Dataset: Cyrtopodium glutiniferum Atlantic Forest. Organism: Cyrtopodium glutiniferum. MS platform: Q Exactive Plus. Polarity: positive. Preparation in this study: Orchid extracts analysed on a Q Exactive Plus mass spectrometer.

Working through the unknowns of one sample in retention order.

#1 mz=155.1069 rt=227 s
155.107: 27 C9H15O2+ (precursor); 138.092: 60; 138.055: 28; 137.096: 37 C9H13O+ (loss of H2O); 137.071: 21;
128.071: 18; 111.081: 100 C7H11O+ (loss of C2H4O); 110.097: 39; 110.072: 14; 110.061: 29;
109.102: 31 C8H13+ (loss of CH2O2); 97.066: 23 C6H9O+ (loss of C3H6O); 95.086: 37 C7H11+ (loss of C2H4O2); 93.071: 16 C7H9+ (loss of C2H6O2); 91.055: 19 C7H7+ (loss of C2H8O2);
86.061: 23; 82.066: 14; 81.071: 16 C6H9+ (loss of C3H6O2); 71.050: 39 C4H7O+ (loss of C5H8O); 69.034: 16 C4H5O+ (loss of C5H10O);
67.055: 43 C5H7+ (loss of C4H8O2); 55.019: 13 C3H3O+
Call: Ion C9H15O2+, likely [M+H]+ of C9H14O2; structure open.

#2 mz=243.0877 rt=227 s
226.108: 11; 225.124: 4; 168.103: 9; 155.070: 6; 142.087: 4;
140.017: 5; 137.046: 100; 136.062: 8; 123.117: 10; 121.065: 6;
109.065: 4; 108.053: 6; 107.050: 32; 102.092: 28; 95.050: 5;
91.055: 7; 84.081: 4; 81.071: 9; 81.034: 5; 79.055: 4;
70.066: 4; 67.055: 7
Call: By mass alone: 137.046 C5H5N4O+, 136.062 C5H6N5+, 121.065 C8H9O+, 107.050 C7H7O+, 91.055 C7H7+, 81.071 C6H9+, 81.034 C5H5O+, 67.055 C5H7+. Tentative formulas, best first: C12H11N4O2+ (61% of fragment height).

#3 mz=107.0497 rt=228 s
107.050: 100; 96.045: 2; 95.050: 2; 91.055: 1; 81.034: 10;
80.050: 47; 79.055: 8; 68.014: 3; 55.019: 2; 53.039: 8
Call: Composition C7H7O+; not identified further.

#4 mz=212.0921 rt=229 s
212.094: 57 C10H14NO4+ (precursor); 195.031: 15; 194.082: 37 C10H12NO3+ (loss of H2O); 194.028: 100; 185.072: 11;
177.103: 10; 166.087: 19 C9H12NO2+ (loss of CH2O2); 166.033: 13; 165.025: 54; 151.040: 11 C8H7O3+ (loss of C2H7NO);
148.076: 14 C9H10NO+ (loss of CH2O2 + H2O); 128.071: 10 C6H10NO2+ (loss of C4H4O2); 125.060: 18 C7H9O2+ (loss of C3H5NO2); 123.045: 11 C7H7O2+ (loss of C3H7NO2); 111.045: 13 C6H7O2+;
107.049: 10 C7H7O+; 105.038: 12; 98.061: 46 C5H8NO+; 91.055: 18 C7H7+; 88.076: 20 C4H10NO+;
81.034: 17 C5H5O+; 80.050: 10 C5H6N+
Call: Tentative composition C10H14NO4+.

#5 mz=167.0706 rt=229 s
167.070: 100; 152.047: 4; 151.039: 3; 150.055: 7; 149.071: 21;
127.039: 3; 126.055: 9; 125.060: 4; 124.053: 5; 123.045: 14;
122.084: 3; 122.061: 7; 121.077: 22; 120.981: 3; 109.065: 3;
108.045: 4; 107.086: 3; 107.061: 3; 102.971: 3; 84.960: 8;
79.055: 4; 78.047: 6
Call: Tentative composition C9H11O3+.

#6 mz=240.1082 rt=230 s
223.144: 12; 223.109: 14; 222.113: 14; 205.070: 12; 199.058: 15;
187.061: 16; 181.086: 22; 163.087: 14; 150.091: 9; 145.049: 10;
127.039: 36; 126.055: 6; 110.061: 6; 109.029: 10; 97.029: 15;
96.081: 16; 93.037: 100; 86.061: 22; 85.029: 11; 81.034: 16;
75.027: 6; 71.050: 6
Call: By mass alone: 86.061 C4H8NO+.

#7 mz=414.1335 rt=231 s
414.130: 25; 388.418: 3; 309.095: 3; 308.093: 26 C10H18N3O6S+; 285.091: 15 C12H17N2O4S+;
234.114: 3; 233.059: 15; 182.064: 3; 180.052: 3; 179.049: 81 C5H11N2O3S+;
162.022: 46 C5H8NO3S+; 144.011: 17 C5H6NO2S+; 142.032: 5 C6H8NOS+; 137.060: 3; 130.050: 6 C5H8NO3+;
116.017: 13 C4H6NOS+; 108.053: 10; 107.050: 100 C7H7O+; 88.076: 3; 84.045: 14 C4H6NO+;
76.022: 72 C2H6NS+; 58.996: 4
Call: Tentatively S-(4-Hydroxybenzyl)glutathione, NC(CCC(=O)NC(CSCc1ccc(O)cc1)C(=O)NCC(=O)O)C(=O)O or a related isomer (C17H23N3O7S, [M+H]+). Class: Carboxylic acids and derivatives.
Candidates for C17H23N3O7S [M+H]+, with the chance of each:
S-(4-Hydroxybenzyl)glutathione, NC(CCC(=O)NC(CSCc1ccc(O)cc1)C(=O)NCC(=O)O)C(=O)O, p=0.08
NC(CCC(=O)NC(CSCc1ccccc1O)C(=O)NCC(=O)O)C(=O)O, p=0.03
not listed, p=0.89

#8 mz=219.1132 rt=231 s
219.114: 87 C12H15N2O2+ (precursor); 205.160: 23; 203.144: 36; 202.099: 80; 201.103: 47 C12H13N2O+ (loss of H2O);
176.071: 8 C10H10NO2+ (loss of C2H5N); 175.088: 9 C10H11N2O+ (loss of C2H4O); 174.092: 10 C11H12NO+ (loss of CH3NO); 174.055: 8 C10H8NO2+ (loss of C2H7N); 152.071: 15 C8H10NO2+ (loss of C4H5N);
149.024: 7; 146.060: 8 C9H8NO+ (loss of C3H7NO); 134.071: 4; 134.060: 4 C8H8NO+ (loss of C4H7NO); 130.066: 19 C9H8N+ (loss of C3H7NO2);
119.086: 4 C9H11+; 117.071: 4 C9H9+; 95.050: 4 C6H7O+; 81.034: 9 C5H5O+; 74.061: 100 C3H8NO+;
71.086: 10 C5H11+; 56.050: 12 C3H6N+
Call: Ion C12H15N2O2+, likely [M+H]+ of C12H14N2O2; structure open. A better scan would help confirm this.

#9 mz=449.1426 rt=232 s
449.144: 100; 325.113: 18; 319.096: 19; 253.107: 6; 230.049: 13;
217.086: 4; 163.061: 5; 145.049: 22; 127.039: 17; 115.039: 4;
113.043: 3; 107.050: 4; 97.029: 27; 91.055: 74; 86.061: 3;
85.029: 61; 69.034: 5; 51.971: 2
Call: By mass alone: 163.061 C6H11O5+, 127.039 C6H7O3+, 115.039 C5H7O3+, 97.029 C5H5O2+, 91.055 C7H7+, 85.029 C4H5O2+, 69.034 C4H5O+.

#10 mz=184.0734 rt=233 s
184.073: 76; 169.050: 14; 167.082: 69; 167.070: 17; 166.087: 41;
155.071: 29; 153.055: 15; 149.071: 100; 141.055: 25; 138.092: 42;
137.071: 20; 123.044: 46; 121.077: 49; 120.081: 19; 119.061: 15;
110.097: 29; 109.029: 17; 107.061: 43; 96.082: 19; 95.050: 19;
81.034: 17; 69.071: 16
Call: By mass alone: 169.050 C8H9O4+, 155.071 C8H11O3+, 153.055 C8H9O3+, 141.055 C7H9O3+, 137.071 C7H9N2O+, 123.044 C7H7O2+, 121.077 C7H9N2+, 120.081 C8H10N+, 119.061 C7H7N2+, 109.029 C6H5O2+, 107.061 C6H7N2+, 96.082 C6H10N+, 95.050 C6H7O+, 81.034 C5H5O+.

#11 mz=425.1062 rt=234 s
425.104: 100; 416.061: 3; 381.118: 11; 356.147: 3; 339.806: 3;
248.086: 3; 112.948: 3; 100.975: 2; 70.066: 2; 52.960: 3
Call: Precursor loses CO2 to 381.118. By mass alone: 70.066 C4H8N+.

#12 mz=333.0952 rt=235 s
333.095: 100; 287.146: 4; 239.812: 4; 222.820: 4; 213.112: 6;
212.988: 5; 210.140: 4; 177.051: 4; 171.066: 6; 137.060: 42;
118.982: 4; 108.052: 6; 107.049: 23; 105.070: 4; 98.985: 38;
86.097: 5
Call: By mass alone: 171.066 C8H11O4+, 107.049 C7H7O+, 105.070 C8H9+, 86.097 C5H12N+.

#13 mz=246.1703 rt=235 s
229.097: 38; 228.122: 53; 222.993: 36; 206.056: 16; 204.982: 58;
199.977: 80; 195.945: 18; 181.967: 44; 137.060: 62; 130.066: 62;
127.039: 100 C6H7O3+; 126.056: 18; 110.061: 36; 109.029: 56 C6H5O2+; 99.045: 22 C5H7O2+;
97.029: 75 C5H5O2+; 85.065: 74 C5H9O+; 85.029: 80 C4H5O2+; 81.034: 65 C5H5O+; 71.050: 17 C4H7O+;
69.034: 36 C4H5O+; 57.071: 53 C4H9+
Call: Tentative composition C12H24NO4+.

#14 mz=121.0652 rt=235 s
121.065: 100 C8H9O+ (precursor); 105.070: 13; 105.034: 4 C7H5O+ (loss of CH4); 104.071: 2; 104.058: 6;
104.050: 4; 103.055: 28 C8H7+ (loss of H2O); 96.045: 2; 95.050: 10 C6H7O+ (loss of C2H2); 94.066: 48;
93.071: 48 C7H9+ (loss of CO); 93.045: 14; 92.058: 2; 91.055: 29 C7H7+ (loss of CH2O); 81.034: 2 C5H5O+ (loss of C3H4);
80.050: 20; 79.055: 11 C6H7+ (loss of C2H2O); 67.055: 6 C5H7+ (loss of C3H2O); 65.039: 2; 62.930: 2;
55.019: 2; 53.039: 6 C4H5+ (loss of C4H4O)
Call: Composition C8H9O+; not identified further.

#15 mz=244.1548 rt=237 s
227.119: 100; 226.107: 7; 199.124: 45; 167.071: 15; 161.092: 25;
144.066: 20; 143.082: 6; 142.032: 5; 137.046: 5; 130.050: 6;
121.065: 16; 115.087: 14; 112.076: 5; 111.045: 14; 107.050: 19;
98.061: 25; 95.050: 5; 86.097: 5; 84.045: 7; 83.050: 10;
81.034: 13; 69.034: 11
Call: Tentative composition C12H22NO4+. This spectrum alone may not be enough to confirm it. Some main peaks are unassigned, so the spectrum may be mixed.

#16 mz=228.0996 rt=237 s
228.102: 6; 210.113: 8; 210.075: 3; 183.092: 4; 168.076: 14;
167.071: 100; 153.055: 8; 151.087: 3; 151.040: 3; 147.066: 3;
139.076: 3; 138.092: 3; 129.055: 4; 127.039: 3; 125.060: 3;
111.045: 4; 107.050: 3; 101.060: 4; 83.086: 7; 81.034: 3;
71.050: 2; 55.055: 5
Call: By mass alone: 153.055 C8H9O3+, 83.086 C6H11+.

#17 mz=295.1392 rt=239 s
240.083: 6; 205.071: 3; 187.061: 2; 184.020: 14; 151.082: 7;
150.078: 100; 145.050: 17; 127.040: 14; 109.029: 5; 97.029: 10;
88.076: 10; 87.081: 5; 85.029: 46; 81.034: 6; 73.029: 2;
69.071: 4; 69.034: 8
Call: Ion C12H23O8+, likely [M+H]+ of C12H22O8; structure open. Some main peaks are unassigned, so the spectrum may be mixed.

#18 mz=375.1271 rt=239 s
375.126: 100 C14H24NaO10+ (precursor); 332.222: 2; 332.142: 3; 331.138: 21 C13H24NaO8+ (loss of CO2); 289.126: 5;
138.055: 4; 137.061: 21 C8H9O2+; 127.944: 2; 127.039: 13 C6H7O3+; 126.055: 4;
107.049: 4 C7H7O+; 85.029: 2 C4H5O2+
Call: Ion C14H24NaO10+, likely [M+Na]+ of C14H24O10; structure open. This ion alone may not settle the call.

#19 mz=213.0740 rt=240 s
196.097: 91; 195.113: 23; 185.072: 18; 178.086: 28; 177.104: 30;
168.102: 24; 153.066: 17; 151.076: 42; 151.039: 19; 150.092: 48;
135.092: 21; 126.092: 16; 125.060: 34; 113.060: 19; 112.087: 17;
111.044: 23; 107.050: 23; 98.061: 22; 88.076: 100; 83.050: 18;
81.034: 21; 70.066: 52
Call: By mass alone: 113.060 C6H9O2+, 83.050 C5H7O+, 70.066 C4H8N+.

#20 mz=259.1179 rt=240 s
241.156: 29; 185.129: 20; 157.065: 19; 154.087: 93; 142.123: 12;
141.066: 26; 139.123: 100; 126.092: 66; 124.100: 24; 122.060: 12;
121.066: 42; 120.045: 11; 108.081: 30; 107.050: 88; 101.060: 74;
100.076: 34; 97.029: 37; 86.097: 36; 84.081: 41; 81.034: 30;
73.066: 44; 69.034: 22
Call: By mass alone: 154.087 C8H12NO2+, 141.066 C6H9N2O2+, 139.123 C8H15N2+, 126.092 C7H12NO+, 122.060 C7H8NO+, 121.066 C8H9O+, 120.045 C7H6NO+, 108.081 C7H10N+, 107.050 C7H7O+, 101.060 C5H9O2+, 100.076 C5H10NO+, 97.029 C5H5O2+, 86.097 C5H12N+, 84.081 C5H10N+, 81.034 C5H5O+, 69.034 C4H5O+.

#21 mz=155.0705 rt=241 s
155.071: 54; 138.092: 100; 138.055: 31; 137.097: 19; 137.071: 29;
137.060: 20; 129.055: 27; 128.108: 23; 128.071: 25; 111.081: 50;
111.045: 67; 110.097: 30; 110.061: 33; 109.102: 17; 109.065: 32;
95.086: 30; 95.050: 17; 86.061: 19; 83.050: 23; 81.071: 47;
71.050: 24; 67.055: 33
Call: Precursor loses H2O to 137.060, CO2 to 111.081, CH2O2 to 109.065, C2H2O3 to 81.071. By mass alone: 129.055 C6H9O3+, 111.081 C7H11O+, 111.045 C6H7O2+, 110.061 C6H8NO+, 109.065 C7H9O+, 95.086 C7H11+, 95.050 C6H7O+, 86.061 C4H8NO+, 83.050 C5H7O+, 81.071 C6H9+.

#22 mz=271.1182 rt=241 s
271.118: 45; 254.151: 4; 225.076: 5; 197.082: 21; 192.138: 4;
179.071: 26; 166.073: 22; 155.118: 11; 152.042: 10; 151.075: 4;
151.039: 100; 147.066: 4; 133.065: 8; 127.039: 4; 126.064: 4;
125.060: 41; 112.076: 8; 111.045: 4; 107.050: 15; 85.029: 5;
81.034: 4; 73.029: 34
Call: Precursor loses C6H10O4 to 125.060. Tentative formulas, best first: C13H19O6+ (59% of fragment height). Top candidate: [M+H]+ of C13H18O6. If C13H19O6+: fragment formulas: 197.082 C10H13O4+, 179.071 C10H11O3+, 151.075 C9H11O2+, 151.039 C8H7O3+, 133.065 C9H9O+, 125.060 C7H9O2+, 107.050 C7H7O+, 85.029 C4H5O2+, 73.029 C3H5O2+.
